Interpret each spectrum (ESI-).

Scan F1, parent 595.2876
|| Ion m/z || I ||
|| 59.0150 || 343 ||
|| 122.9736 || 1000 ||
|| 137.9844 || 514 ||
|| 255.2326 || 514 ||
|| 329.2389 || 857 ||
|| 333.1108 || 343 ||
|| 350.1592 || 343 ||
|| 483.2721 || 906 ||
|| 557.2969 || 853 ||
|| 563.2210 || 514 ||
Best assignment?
By mass alone: 59.0150 C2H3O2-. tR 2.2 min.

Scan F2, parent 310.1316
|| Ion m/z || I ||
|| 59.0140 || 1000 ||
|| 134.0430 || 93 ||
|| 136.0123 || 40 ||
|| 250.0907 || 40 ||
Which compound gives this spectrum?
Ion C15H20NO6-, likely [M-H]- of C15H21NO6; structure open. This scan alone may not settle the call. Estimated probability 0.77. tR 2.3 min.

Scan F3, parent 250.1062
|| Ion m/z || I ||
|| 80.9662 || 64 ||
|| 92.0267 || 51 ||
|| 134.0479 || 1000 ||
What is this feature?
Candidate ion formulas, none certain: C13H16NO4-, score 0.80. Top candidate: [M-H]- of C13H17NO4. tR 2.3 min.

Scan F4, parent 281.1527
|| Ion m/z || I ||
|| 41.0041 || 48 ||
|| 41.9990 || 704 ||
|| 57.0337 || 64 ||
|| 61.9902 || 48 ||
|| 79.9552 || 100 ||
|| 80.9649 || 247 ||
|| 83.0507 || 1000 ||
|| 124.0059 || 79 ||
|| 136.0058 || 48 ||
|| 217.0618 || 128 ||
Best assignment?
Candidate ion formulas, none certain: C11H25N2O4S-, score 0.22. By mass alone: 57.0337 C3H5O-. The spectrum may be mixed. tR 2.3 min.

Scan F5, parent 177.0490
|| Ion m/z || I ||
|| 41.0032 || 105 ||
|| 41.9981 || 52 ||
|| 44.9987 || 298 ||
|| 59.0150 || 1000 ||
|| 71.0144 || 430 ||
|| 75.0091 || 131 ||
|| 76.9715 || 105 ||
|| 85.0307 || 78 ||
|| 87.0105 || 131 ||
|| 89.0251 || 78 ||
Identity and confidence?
No confident match or formula. tR 2.3 min.

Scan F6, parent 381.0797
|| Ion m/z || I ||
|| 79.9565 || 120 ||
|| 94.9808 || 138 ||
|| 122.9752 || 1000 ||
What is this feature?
Candidate ion formulas, none certain: C21H17O5S-, score 0.43. tR 2.3 min.

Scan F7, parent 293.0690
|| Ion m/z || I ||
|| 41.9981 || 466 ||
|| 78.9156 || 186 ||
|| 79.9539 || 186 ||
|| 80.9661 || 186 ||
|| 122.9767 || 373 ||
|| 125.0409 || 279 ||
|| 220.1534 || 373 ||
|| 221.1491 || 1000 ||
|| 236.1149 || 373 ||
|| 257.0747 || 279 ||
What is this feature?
Unassigned. tR 2.3 min.

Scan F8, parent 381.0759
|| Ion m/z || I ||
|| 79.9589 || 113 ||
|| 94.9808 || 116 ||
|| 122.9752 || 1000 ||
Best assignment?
Candidate ion formulas, none certain: C16H17N2O7S-, score 0.25. tR 2.3 min.

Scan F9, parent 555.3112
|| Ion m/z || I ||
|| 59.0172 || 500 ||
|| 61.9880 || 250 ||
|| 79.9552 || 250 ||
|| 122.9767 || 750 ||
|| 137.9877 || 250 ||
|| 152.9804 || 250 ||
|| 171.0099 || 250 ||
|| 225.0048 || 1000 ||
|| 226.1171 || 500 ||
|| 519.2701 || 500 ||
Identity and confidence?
Unassigned. tR 2.3 min.

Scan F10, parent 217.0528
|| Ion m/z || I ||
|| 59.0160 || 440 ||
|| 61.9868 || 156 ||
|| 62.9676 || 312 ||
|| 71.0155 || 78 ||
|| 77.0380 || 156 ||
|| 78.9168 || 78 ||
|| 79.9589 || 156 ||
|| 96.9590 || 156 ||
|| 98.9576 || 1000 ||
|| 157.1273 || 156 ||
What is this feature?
By mass alone: 71.0155 C3H3O2-. tR 2.4 min.

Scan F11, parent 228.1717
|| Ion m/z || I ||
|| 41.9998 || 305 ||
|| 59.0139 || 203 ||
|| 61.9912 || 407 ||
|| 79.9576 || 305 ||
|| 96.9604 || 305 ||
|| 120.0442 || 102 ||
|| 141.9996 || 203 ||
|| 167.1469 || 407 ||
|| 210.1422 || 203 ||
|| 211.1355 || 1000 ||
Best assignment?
By mass alone: 59.0139 C2H3O2-. tR 2.4 min.

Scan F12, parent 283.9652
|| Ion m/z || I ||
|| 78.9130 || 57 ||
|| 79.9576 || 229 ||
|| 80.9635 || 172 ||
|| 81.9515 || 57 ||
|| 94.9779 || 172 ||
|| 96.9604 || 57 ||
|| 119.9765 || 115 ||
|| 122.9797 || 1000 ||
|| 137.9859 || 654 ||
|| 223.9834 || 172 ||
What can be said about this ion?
Candidate ion formulas, none certain: C7H8Cl2N3O3S-, score 0.09. The spectrum may be mixed. tR 2.4 min.

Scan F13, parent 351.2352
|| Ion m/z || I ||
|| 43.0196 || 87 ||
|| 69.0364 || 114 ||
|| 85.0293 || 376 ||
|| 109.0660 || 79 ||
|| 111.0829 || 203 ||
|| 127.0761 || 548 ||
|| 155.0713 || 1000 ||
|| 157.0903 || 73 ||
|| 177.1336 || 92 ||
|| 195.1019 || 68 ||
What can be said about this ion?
Candidate ion formulas, none certain: C17H35O7-, score 0.28. By mass alone: 69.0364 C4H5O-, 43.0196 C2H3O-. tR 2.4 min.

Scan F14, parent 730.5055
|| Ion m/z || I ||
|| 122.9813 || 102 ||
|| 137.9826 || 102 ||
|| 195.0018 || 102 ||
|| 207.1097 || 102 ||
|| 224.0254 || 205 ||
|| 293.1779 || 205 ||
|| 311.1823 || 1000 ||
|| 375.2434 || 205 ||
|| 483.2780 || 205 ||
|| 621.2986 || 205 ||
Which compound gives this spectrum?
Candidate ion formulas, none certain: C39H73NO9P-, score 0.16. tR 2.4 min.

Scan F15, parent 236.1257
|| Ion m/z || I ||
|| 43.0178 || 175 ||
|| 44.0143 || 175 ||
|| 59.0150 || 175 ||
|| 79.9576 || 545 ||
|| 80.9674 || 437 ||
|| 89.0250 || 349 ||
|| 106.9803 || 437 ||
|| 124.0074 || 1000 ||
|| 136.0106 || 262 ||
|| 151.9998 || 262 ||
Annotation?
By mass alone: 89.0250 C3H5O3-, 59.0150 C2H3O2-, 43.0178 C2H3O-. tR 2.4 min.

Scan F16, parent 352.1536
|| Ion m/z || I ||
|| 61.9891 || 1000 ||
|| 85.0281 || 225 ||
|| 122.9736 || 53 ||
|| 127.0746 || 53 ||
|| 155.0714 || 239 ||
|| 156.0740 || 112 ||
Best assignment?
Candidate ion formulas, none certain: C13H26N3O6S-, score 0.10. tR 2.4 min.

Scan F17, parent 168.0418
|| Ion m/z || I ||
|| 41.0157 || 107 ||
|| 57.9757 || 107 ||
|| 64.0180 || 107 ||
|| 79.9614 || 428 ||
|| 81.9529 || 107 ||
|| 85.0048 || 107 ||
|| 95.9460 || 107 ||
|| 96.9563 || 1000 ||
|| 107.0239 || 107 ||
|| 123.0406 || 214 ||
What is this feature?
No confident match or formula. tR 2.4 min.

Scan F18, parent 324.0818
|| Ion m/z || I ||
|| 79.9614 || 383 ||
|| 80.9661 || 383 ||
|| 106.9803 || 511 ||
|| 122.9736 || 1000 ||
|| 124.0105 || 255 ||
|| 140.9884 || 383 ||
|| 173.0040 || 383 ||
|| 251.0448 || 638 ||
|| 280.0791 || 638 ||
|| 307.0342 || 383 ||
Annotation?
Not annotated. tR 2.4 min.

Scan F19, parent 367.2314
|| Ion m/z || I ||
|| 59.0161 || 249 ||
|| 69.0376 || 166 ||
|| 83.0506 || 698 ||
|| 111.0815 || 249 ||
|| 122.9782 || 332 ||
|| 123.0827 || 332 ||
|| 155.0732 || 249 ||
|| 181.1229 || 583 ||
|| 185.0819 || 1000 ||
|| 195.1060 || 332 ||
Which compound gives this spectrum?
No confident match or formula. tR 2.4 min.

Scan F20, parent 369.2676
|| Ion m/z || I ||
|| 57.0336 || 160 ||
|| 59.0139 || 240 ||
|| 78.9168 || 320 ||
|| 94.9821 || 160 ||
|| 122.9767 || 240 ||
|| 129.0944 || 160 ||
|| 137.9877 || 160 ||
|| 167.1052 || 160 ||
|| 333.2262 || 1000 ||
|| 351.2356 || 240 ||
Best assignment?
By mass alone: 129.0944 C7H13O2-, 59.0139 C2H3O2-, 57.0336 C3H5O-. tR 2.4 min.

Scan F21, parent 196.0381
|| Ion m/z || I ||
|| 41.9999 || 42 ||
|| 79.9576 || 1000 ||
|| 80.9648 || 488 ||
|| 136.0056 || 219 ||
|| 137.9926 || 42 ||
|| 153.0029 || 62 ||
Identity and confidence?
No confident match or formula. tR 2.4 min.

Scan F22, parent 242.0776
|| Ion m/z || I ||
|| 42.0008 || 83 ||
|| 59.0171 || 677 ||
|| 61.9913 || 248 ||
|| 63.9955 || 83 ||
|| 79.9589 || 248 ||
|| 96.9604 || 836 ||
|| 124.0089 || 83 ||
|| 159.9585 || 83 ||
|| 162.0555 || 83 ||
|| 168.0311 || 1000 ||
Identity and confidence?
No confident match or formula. tR 2.4 min.

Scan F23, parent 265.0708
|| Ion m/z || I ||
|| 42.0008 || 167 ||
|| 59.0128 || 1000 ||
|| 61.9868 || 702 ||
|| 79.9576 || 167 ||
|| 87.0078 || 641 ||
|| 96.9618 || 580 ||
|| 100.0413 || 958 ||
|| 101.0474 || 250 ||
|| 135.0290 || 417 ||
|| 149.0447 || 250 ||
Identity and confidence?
Best ion formula, uncertain: C13H13O6-. Some main peaks are unassigned, so the spectrum may be mixed. tR 2.4 min.

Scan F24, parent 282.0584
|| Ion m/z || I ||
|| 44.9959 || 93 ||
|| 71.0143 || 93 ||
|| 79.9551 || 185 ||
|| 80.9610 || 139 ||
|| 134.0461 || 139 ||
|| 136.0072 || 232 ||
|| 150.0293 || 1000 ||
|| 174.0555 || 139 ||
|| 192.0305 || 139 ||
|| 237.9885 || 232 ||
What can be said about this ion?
Candidate ion formulas, none certain: C8H16N3O4S2-, score 0.10. By mass alone: 71.0143 C3H3O2-. tR 2.4 min.

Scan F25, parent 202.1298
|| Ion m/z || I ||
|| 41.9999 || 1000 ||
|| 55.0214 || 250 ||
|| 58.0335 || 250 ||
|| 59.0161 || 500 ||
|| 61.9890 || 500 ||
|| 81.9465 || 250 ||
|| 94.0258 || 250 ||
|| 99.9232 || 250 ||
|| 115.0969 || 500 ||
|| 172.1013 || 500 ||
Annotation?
Unknown. tR 2.4 min.

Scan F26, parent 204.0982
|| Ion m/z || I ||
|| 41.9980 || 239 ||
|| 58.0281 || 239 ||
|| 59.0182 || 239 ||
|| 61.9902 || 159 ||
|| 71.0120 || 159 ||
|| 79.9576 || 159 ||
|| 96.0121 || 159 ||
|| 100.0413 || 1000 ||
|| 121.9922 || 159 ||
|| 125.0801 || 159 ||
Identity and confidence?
Candidate ion formulas, none certain: C7H14N3O4-, score 0.16. tR 2.4 min.

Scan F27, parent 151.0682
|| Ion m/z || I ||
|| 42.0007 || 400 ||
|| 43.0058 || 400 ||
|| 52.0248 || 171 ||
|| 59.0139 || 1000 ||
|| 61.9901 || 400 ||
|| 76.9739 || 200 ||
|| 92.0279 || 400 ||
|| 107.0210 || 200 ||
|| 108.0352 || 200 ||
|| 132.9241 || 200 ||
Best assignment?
No confident match or formula. tR 2.4 min.

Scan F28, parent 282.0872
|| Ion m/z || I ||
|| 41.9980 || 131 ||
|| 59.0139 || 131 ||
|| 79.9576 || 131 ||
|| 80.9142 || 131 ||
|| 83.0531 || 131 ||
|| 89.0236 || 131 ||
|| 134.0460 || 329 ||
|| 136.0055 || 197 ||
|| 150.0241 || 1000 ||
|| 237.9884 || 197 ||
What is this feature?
By mass alone: 89.0236 C3H5O3-, 59.0139 C2H3O2-. tR 2.4 min.

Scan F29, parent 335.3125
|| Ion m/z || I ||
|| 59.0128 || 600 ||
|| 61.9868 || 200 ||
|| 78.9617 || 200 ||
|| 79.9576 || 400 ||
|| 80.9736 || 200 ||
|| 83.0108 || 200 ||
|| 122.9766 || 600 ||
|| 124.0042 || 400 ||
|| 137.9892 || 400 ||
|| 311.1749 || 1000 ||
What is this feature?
By mass alone: 59.0128 C2H3O2-. tR 2.4 min.

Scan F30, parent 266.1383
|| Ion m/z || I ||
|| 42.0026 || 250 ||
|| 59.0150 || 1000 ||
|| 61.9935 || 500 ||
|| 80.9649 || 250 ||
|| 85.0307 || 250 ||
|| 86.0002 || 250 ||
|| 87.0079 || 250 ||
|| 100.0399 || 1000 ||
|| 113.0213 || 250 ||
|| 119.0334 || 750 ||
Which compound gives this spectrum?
Best ion formula, uncertain: C14H20NO4-. Some main peaks are unassigned, so the spectrum may be mixed. tR 2.5 min.

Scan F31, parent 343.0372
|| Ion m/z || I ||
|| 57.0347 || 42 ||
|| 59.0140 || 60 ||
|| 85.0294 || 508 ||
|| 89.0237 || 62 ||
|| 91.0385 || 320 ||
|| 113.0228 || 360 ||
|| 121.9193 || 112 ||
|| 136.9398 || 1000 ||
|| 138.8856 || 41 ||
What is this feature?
By mass alone: 89.0237 C3H5O3-, 59.0140 C2H3O2-. tR 2.5 min.

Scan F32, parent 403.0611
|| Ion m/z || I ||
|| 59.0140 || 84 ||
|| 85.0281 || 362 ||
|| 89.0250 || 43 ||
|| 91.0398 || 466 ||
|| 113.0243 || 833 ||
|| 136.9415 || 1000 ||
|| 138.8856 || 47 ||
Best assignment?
By mass alone: 91.0398 C3H7O3-, 59.0140 C2H3O2-. tR 2.5 min.

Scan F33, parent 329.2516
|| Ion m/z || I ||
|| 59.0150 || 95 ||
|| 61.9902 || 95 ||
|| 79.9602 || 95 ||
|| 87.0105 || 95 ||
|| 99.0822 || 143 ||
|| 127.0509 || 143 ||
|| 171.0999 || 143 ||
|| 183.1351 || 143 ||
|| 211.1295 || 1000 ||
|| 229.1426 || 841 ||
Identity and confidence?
By mass alone: 87.0105 C3H3O3-, 59.0150 C2H3O2-. tR 2.5 min.

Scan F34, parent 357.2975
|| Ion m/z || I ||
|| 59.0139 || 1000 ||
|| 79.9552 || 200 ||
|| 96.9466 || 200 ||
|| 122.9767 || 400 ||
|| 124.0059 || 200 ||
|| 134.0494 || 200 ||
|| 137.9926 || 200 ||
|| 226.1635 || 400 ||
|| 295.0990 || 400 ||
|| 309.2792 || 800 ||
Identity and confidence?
By mass alone: 59.0139 C2H3O2-. tR 2.5 min.

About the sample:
Sample origin: Haliotis discus hannai
Mass spectrometer: ABI Sciex 5600 TripleTOF
Material: hepatopancreas
Method: negative ion mode, HILIC
Acclimation: 30 °C for 62 days
Treatment: 31 °C acute heat for 3 hours
This injection: chromatography: HILIC; Acquity UPLC BEH Amide (100 x 2.1mm, 1.7µm); heat exposure: group H exposure to 31°C for 3hours
Study: Metabolomics Adaptation of Juvenile Pacific Abalone Haliotis discus hannai to Heat Stress
Repository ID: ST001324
